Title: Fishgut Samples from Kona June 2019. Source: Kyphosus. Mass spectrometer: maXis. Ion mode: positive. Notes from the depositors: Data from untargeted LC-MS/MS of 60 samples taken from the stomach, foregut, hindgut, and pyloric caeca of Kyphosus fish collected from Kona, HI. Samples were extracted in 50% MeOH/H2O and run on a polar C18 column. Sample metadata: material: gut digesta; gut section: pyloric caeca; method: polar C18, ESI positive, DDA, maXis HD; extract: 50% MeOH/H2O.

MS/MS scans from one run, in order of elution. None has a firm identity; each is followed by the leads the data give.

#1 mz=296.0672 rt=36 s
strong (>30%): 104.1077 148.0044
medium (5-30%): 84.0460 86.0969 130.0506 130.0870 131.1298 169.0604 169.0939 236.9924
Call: [M+K]+ of C8H20NO6P, probably Glycero-3-phosphocholine, C[N+](C)(C)CCOP(=O)([O-])OCC(O)CO. Another ion of the same compound would help confirm this.
Peak formulas, by exact mass: 84.0460 C4H6NO+; 86.0969 C5H12N+; 104.1077 C5H14NO+ choline; 130.0506 C5H8NO3+ (loss of C3H12KO3P); 130.0870 C6H12NO2+ (loss of C2H8KO4P); 236.9924 C5H11KO6P+ (piece *CCOP(=O)([O-])OCC(O)CO)

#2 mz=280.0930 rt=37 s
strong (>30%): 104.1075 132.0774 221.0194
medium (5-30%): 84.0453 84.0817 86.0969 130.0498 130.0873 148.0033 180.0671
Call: [M+Na]+ of C8H20NO6P, probably Glycero-3-phosphocholine, C[N+](C)(C)CCOP(=O)([O-])OCC(O)CO. Likely class: Glycerophospholipids.
Peak formulas, by exact mass: 84.0453 C4H6NO+ (loss of C4H14NaO5P); 84.0817 C5H10N+ (loss of C3H10NaO6P); 86.0969 C5H12N+ (loss of C3H8NaO6P); 104.1075 C5H14NO+ choline; 130.0498 C5H8NO3+ (loss of C3H12NaO3P); 130.0873 C6H12NO2+ (loss of C2H8NaO4P); 221.0194 C5H11NaO6P+ (piece *CCOP(=O)([O-])OCC(O)CO)
Structure candidates for C8H20NO6P [M+Na]+, most likely first: Glycero-3-phosphocholine, C[N+](C)(C)CCOP(=O)([O-])OCC(O)CO (81%); beta-glycerylphosphocholine, C[N+](C)(C)CCOP(=O)([O-])OC(CO)CO (4%); not listed (15%)

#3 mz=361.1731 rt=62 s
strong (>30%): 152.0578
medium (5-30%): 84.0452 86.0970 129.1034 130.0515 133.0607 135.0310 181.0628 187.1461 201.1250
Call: Ion C14H25N4O7+, likely [M+H]+ of C14H24N4O7; structure open.
Peak formulas, by exact mass: 84.0452 C4H6NO+; 86.0970 C5H12N+; 130.0515 C5H8NO3+; 133.0607 C4H9N2O3+; 135.0310 C5H3N4O+; 181.0628 C8H9N2O3+ (loss of C6H16N2O4); 187.1461 C9H19N2O2+ (loss of C5H6N2O5); 201.1250 C9H17N2O3+ (loss of C5H8N2O4)

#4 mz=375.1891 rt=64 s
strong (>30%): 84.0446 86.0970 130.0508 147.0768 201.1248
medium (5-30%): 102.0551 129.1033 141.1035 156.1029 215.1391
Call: Ion C15H27N4O7+, likely [M+H]+ of C15H26N4O7; structure open. Likely class: Polypeptides.
Peak formulas, by exact mass: 84.0446 C4H6NO+; 86.0970 C5H12N+; 102.0551 C4H8NO2+; 130.0508 C5H8NO3+; 141.1035 C7H13N2O+; 147.0768 C5H11N2O3+; 156.1029 C8H14NO2+; 201.1248 C9H17N2O3+ (loss of C6H10N2O4); 215.1391 C10H19N2O3+ (loss of C5H8N2O4)

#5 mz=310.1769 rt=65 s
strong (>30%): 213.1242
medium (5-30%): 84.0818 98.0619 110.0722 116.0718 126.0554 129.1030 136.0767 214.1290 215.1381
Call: Tentatively Pro-Pro-Pro, O=C(O)C1CCCN1C(=O)C1CCCN1C(=O)C1CCCN1 or a related isomer (C15H23N3O4, [M+H]+).
Peak formulas, by exact mass: 84.0818 C5H10N+; 98.0619 C5H8NO+; 110.0722 C5H8N3+; 116.0718 C5H10NO2+ (loss of C10H14N2O2); 126.0554 C6H8NO2+ (loss of C9H16N2O2); 136.0767 C8H10NO+ (loss of C7H14N2O3); 213.1242 C10H17N2O3+ (loss of C5H7NO)
Structure candidates for C15H23N3O4 [M+H]+, most likely first: Pro-Pro-Pro, O=C(O)C1CCCN1C(=O)C1CCCN1C(=O)C1CCCN1 (65%); not listed (35%)

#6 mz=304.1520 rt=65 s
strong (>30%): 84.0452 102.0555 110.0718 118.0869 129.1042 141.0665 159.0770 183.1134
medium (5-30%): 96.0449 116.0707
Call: Ion C12H22N3O6+, likely [M+H]+ of C12H21N3O6; structure open.
Peak formulas, by exact mass: 84.0452 C4H6NO+; 96.0449 C5H6NO+; 102.0555 C4H8NO2+; 110.0718 C5H8N3+ (loss of C7H14O6); 116.0707 C5H10NO2+ (loss of C7H12N2O4); 118.0869 C5H12NO2+ (loss of C7H10N2O4); 141.0665 C6H9N2O2+ (loss of C6H13NO4); 159.0770 C6H11N2O3+ (loss of C6H11NO3); 183.1134 C9H15N2O2+ (loss of C3H7NO4)
Structure candidates for C12H21N3O6 [M+H]+, most likely first: Gly-Glu-Val, CC(C)C(NC(=O)C(CCC(=O)O)NC(=O)CN)C(=O)O (23%); not listed (77%)

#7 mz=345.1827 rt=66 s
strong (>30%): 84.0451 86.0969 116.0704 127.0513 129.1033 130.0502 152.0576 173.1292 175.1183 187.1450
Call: Formula candidates: C19H25N2O4+ 0.30. Small ions: 130.0502 C5H8NO3+, 116.0704 C5H10NO2+, 86.0969 C5H12N+, 84.0451 C4H6NO+.

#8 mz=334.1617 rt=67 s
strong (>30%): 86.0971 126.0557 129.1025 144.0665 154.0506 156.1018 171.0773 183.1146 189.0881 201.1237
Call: Ion C13H24N3O7+, likely [M+H]+ of C13H23N3O7; structure open.
Peak formulas, by exact mass: 86.0971 C5H12N+; 126.0557 C6H8NO2+; 144.0665 C6H10NO3+ (loss of C7H14N2O4); 154.0506 C7H8NO3+ (loss of C6H16N2O4); 156.1018 C8H14NO2+ (loss of C5H10N2O5); 171.0773 C7H11N2O3+ (loss of C6H13NO4); 183.1146 C9H15N2O2+ (loss of C4H9NO5); 189.0881 C7H13N2O4+ (loss of C6H11NO3); 201.1237 C9H17N2O3+ (loss of C4H7NO4)

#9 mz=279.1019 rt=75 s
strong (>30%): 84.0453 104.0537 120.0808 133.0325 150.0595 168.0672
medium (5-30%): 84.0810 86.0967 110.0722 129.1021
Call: [M+H]+ of C10H18N2O5S, probably gamma-Glutamylmethionine, CSCCC(NC(=O)CCC(N)C(=O)O)C(=O)O. Likely class: Carboxylic acids and derivatives.
Peak formulas, by exact mass: 84.0453 C4H6NO+ (loss of C6H13NO4S); 84.0810 C5H10N+ (loss of C5H9NO5S); 86.0967 C5H12N+ (loss of C5H7NO5S); 104.0537 C4H10NS+ (loss of C6H9NO5); 133.0325 C5H9O2S+ (piece *C(CCSC)C(=O)O); 150.0595 C5H12NO2S+ (piece *NC(CCSC)C(=O)O); 168.0672 C8H10NO3+ (loss of C2H9NO2S)
Structure candidates for C10H18N2O5S [M+H]+, most likely first: gamma-Glutamylmethionine, CSCCC(NC(=O)CCC(N)C(=O)O)C(=O)O (76%); not listed (24%)

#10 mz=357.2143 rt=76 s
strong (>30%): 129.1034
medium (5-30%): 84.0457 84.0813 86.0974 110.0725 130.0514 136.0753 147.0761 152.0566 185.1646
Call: Tentative composition C16H29N4O5+. This scan alone may not settle the call.
Peak formulas, by exact mass: 84.0457 C4H6NO+; 84.0813 C5H10N+; 86.0974 C5H12N+; 110.0725 C5H8N3+; 130.0514 C5H8NO3+; 147.0761 C5H11N2O3+; 152.0566 C4H10NO5+; 185.1646 C10H21N2O+ (loss of C6H8N2O4)

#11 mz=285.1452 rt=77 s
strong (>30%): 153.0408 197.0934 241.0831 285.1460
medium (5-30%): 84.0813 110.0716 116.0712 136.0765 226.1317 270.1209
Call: [M+H]+ of C13H20N2O5, probably Palythene, CC=CNC1=C(OC)C(=NCC(=O)O)CC(O)(CO)C1. Likely class: Carboxylic acids and derivatives.
Peak formulas, by exact mass: 84.0813 C5H10N+; 116.0712 C5H10NO2+ (loss of C8H11NO3); 136.0765 C8H10NO+ (loss of C5H11NO4); 197.0934 C9H13N2O3+ (loss of C4H8O2); 241.0831 C10H13N2O5+ (loss of C3H8); 285.1460 C13H21N2O5+ precursor
Structure candidates for C13H20N2O5 [M+H]+, most likely first: Palythene, CC=CNC1=C(OC)C(=NCC(=O)O)CC(O)(CO)C1 (84%); not listed (16%)

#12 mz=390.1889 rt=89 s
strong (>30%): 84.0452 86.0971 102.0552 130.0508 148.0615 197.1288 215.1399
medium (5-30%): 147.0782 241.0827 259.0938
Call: Tentatively Leu-Glu-Glu, CC(C)CC(N)C(=O)NC(CCC(=O)O)C(=O)NC(CCC(=O)O)C(=O)O or a related isomer (C16H27N3O8, [M+H]+). Likely class: Polypeptides.
Peak formulas, by exact mass: 84.0452 C4H6NO+; 86.0971 C5H12N+; 102.0552 C4H8NO2+; 130.0508 C5H8NO3+; 147.0782 C5H11N2O3+; 148.0615 C5H10NO4+; 197.1288 C10H17N2O2+ (loss of C6H11NO6); 215.1399 C10H19N2O3+ (loss of C6H9NO5); 241.0827 C10H13N2O5+ (loss of C6H15NO3); 259.0938 C10H15N2O6+ (loss of C6H13NO2)
Structure candidates for C16H27N3O8 [M+H]+, most likely first: Leu-Glu-Glu, CC(C)CC(N)C(=O)NC(CCC(=O)O)C(=O)NC(CCC(=O)O)C(=O)O (40%); Ile-Glu-Glu, CCC(C)C(N)C(=O)NC(CCC(=O)O)C(=O)NC(CCC(=O)O)C(=O)O (6%); not listed (54%)

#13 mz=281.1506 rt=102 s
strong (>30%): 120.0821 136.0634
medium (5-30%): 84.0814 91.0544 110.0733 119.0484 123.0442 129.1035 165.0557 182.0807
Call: Tentative composition C14H21N2O4+.
Peak formulas, by exact mass: 84.0814 C5H10N+ (loss of C9H11NO4); 91.0544 C7H7+ (loss of C7H14N2O4); 123.0442 C7H7O2+ (loss of C7H14N2O2); 165.0557 C9H9O3+ (loss of C5H12N2O); 182.0807 C9H12NO3+ (loss of C5H9NO)
Structure candidates for C14H20N2O4 [M+H]+, most likely first: 2-(5-aminopentanoylamino)-3-(4-hydroxyphenyl)propanoic acid, NCCCCC(=O)NC(Cc1ccc(O)cc1)C(=O)O (27%); Val-Tyr, CC(C)C(N)C(=O)NC(Cc1ccc(O)cc1)C(=O)O (6%); not listed (67%)

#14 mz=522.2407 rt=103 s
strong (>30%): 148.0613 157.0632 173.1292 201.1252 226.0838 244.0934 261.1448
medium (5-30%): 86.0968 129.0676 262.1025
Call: Small ions: 86.0968 C5H12N+.

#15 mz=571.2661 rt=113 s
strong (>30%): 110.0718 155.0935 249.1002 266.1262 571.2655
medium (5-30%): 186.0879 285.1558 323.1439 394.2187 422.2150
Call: No annotation.

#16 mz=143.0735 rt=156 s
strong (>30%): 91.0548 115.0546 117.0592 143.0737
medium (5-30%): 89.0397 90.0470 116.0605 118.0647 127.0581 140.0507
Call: Small ions: 115.0546 C9H7+, 89.0397 C7H5+.

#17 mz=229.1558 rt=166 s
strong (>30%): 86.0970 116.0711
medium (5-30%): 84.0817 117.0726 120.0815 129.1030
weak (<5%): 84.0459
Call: Tentatively H-Ile-Pro-OH, CCC(C)C(N)C(=O)N1CCCC1C(=O)O or a related isomer (C11H20N2O3, [M+H]+). Likely class: Carboxylic acids and derivatives.
Peak formulas, by exact mass: 84.0459 C4H6NO+ (loss of C7H15NO2); 84.0817 C5H10N+ (loss of C6H11NO3); 86.0970 C5H12N+ (loss of C6H9NO3); 116.0711 C5H10NO2+ (loss of C6H11NO)
Structure candidates for C11H20N2O3 [M+H]+, most likely first: H-Ile-Pro-OH, CCC(C)C(N)C(=O)N1CCCC1C(=O)O (18%); Leucylproline, CC(C)CC(N)C(=O)N1CCCC1C(=O)O (14%); not listed (68%)

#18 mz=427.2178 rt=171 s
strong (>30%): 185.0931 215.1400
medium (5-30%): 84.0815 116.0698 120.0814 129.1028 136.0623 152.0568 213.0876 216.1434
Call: Ion C19H31N4O7+, likely [M+H]+ of C19H30N4O7; structure open. This scan alone may not settle the call.
Peak formulas, by exact mass: 84.0815 C5H10N+; 136.0623 C4H10NO4+; 152.0568 C4H10NO5+; 185.0931 C8H13N2O3+; 213.0876 C9H13N2O4+; 215.1400 C10H19N2O3+
Structure candidates for C19H30N4O7 [M+H]+, most likely first: CC(C)C(NC(=O)C1CCCN1C(=O)C(CC(=O)O)NC(=O)C1CCCN1)C(=O)O (in silico) (15%); not listed (85%)

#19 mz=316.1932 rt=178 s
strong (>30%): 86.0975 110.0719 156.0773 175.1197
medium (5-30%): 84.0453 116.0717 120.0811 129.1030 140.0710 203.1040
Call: Small ions: 116.0717 C5H10NO2+, 86.0975 C5H12N+, 84.0453 C4H6NO+.

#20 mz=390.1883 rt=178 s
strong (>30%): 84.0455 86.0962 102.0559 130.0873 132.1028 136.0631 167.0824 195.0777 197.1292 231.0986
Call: Ion C16H28N3O8+, likely [M+H]+ of C16H27N3O8; structure open.
Peak formulas, by exact mass: 84.0455 C4H6NO+; 86.0962 C5H12N+; 102.0559 C4H8NO2+; 130.0873 C6H12NO2+; 132.1028 C6H14NO2+; 167.0824 C8H11N2O2+; 195.0777 C9H11N2O3+ (loss of C7H17NO5); 197.1292 C10H17N2O2+ (loss of C6H11NO6); 231.0986 C9H15N2O5+ (loss of C7H13NO3)
Structure candidates for C16H27N3O8 [M+H]+, most likely first: Glu-Glu-Leu, CC(C)CC(NC(=O)C(CCC(=O)O)NC(=O)C(N)CCC(=O)O)C(=O)O (9%); Glu-Glu-Ile, CCC(C)C(NC(=O)C(CCC(=O)O)NC(=O)C(N)CCC(=O)O)C(=O)O (5%); not listed (86%)

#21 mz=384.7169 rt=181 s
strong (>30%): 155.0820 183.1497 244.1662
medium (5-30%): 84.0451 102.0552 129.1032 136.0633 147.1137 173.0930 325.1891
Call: Small ions: 102.0552 C4H8NO2+, 84.0451 C4H6NO+.

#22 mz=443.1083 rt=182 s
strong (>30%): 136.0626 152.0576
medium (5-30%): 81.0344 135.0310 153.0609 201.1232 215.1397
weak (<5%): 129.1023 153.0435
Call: Not annotated.

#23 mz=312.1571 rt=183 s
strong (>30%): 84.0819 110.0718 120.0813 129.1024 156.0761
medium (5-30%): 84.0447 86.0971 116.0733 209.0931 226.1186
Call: Small ions: 86.0971 C5H12N+, 84.0819 C5H10N+, 84.0447 C4H6NO+.

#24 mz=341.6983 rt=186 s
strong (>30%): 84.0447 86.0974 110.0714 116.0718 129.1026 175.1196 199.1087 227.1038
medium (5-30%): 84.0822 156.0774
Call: Small ions: 116.0718 C5H10NO2+, 86.0974 C5H12N+, 84.0822 C5H10N+, 84.0447 C4H6NO+.

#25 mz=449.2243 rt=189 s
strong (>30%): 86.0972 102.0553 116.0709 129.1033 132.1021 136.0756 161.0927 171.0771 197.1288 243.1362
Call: Ion C18H33N4O9+, likely [M+H]+ of C18H32N4O9; structure open.
Peak formulas, by exact mass: 86.0972 C5H12N+; 102.0553 C4H8NO2+; 116.0709 C5H10NO2+; 132.1021 C6H14NO2+; 136.0756 C8H10NO+; 161.0927 C6H13N2O3+; 171.0771 C7H11N2O3+; 197.1288 C10H17N2O2+; 243.1362 C11H19N2O4+
Structure candidates for C18H32N4O9 [M+H]+, most likely first: CC(C)CC(NC(=O)C(CCC(=O)O)NC(=O)C(NC(=O)C(N)CO)C(C)O)C(=O)O (in silico) (11%); CCC(C)C(NC(=O)C(CCC(=O)O)NC(=O)C(NC(=O)C(N)CO)C(C)O)C(=O)O (in silico) (5%); not listed (84%)

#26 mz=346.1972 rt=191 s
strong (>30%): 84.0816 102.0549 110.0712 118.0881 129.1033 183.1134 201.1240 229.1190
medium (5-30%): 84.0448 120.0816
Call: Tentatively Glu-Val-Val, CC(C)C(NC(=O)C(NC(=O)C(N)CCC(=O)O)C(C)C)C(=O)O or a related isomer (C15H27N3O6, [M+H]+).
Peak formulas, by exact mass: 84.0448 C4H6NO+; 84.0816 C5H10N+; 102.0549 C4H8NO2+; 110.0712 C5H8N3+; 118.0881 C5H12NO2+; 183.1134 C9H15N2O2+ (loss of C6H13NO4); 201.1240 C9H17N2O3+ (loss of C6H11NO3); 229.1190 C10H17N2O4+ (loss of C5H11NO2)
Structure candidates for C15H27N3O6 [M+H]+, most likely first: Glu-Val-Val, CC(C)C(NC(=O)C(NC(=O)C(N)CCC(=O)O)C(C)C)C(=O)O (37%); not listed (63%)

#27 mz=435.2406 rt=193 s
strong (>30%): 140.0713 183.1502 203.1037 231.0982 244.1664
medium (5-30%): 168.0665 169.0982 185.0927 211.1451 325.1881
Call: Probably not a sample metabolite as such: magnesium adduct ion, MgC15H38N3O8Na+.

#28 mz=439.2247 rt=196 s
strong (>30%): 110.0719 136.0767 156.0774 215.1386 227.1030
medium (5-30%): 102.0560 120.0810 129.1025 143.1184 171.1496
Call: Small ions: 102.0560 C4H8NO2+.

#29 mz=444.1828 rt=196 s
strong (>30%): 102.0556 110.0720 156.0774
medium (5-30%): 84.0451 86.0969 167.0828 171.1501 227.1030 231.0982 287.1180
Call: Formula candidates: C15H30N3O12+ 0.23. Small ions: 102.0556 C4H8NO2+, 86.0969 C5H12N+, 84.0451 C4H6NO+.

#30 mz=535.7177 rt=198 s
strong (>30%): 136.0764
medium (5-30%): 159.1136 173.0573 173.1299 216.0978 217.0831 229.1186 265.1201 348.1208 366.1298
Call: Unknown.

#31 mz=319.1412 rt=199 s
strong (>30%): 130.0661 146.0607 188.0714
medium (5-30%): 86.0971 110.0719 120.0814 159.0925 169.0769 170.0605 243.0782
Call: [M+H]+ of C15H18N4O4; probably Asn-Trp, NC(=O)CC(N)C(=O)NC(Cc1c[nH]c2ccccc12)C(=O)O or a near isomer. Likely class: Carboxylic acids and derivatives.
Peak formulas, by exact mass: 86.0971 C5H12N+; 110.0719 C5H8N3+; 130.0661 C9H8N+ (loss of C6H11N3O4); 146.0607 C9H8NO+ (loss of C6H11N3O3); 159.0925 C10H11N2+ (loss of C5H8N2O4); 169.0769 C11H9N2+ (loss of C4H10N2O4); 170.0605 C11H8NO+ (loss of C4H11N3O3); 188.0714 C11H10NO2+ (loss of C4H9N3O2); 243.0782 C13H11N2O3+ (loss of C2H8N2O)
Structure candidates for C15H18N4O4 [M+H]+, most likely first: Asn-Trp, NC(=O)CC(N)C(=O)NC(Cc1c[nH]c2ccccc12)C(=O)O (74%); not listed (26%)

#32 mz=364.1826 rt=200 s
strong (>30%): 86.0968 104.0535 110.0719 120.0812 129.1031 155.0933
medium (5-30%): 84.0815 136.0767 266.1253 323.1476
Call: Small ions: 86.0968 C5H12N+, 84.0815 C5H10N+.

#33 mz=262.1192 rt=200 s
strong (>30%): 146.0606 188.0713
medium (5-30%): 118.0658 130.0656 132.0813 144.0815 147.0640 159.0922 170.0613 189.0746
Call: [M+H]+ of C13H15N3O3; probably Glycyl-tryptophan, NCC(=O)NC(Cc1c[nH]c2ccccc12)C(=O)O or a near isomer. Likely class: Carboxylic acids and derivatives.
Peak formulas, by exact mass: 118.0658 C8H8N+ (loss of C5H8N2O3); 130.0656 C9H8N+ (loss of C4H8N2O3); 132.0813 C9H10N+ (loss of C4H6N2O3); 144.0815 C10H10N+ (loss of C3H6N2O3); 146.0606 C9H8NO+ (loss of C4H8N2O2); 159.0922 C10H11N2+ (loss of C3H5NO3); 170.0613 C11H8NO+ (loss of C2H8N2O2); 188.0713 C11H10NO2+ (loss of C2H6N2O)
Structure candidates for C13H15N3O3 [M+H]+, most likely first: Glycyl-tryptophan, NCC(=O)NC(Cc1c[nH]c2ccccc12)C(=O)O (71%); not listed (29%)

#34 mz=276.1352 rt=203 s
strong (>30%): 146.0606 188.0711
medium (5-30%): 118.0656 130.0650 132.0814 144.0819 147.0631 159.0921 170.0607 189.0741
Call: [M+H]+ of C14H17N3O3; probably Alanyl-tryptophan, CC(N)C(=O)NC(Cc1c[nH]c2ccccc12)C(=O)O or a near isomer. Likely class: Carboxylic acids and derivatives.
Peak formulas, by exact mass: 118.0656 C8H8N+ (loss of C6H10N2O3); 130.0650 C9H8N+ (loss of C5H10N2O3); 132.0814 C9H10N+ (loss of C5H8N2O3); 144.0819 C10H10N+ (loss of C4H8N2O3); 146.0606 C9H8NO+ (loss of C5H10N2O2); 159.0921 C10H11N2+ (loss of C4H7NO3); 170.0607 C11H8NO+ (loss of C3H10N2O2); 188.0711 C11H10NO2+ (loss of C3H8N2O)
Structure candidates for C14H17N3O3 [M+H]+, most likely first: Alanyl-tryptophan, CC(N)C(=O)NC(Cc1c[nH]c2ccccc12)C(=O)O (71%); not listed (29%)
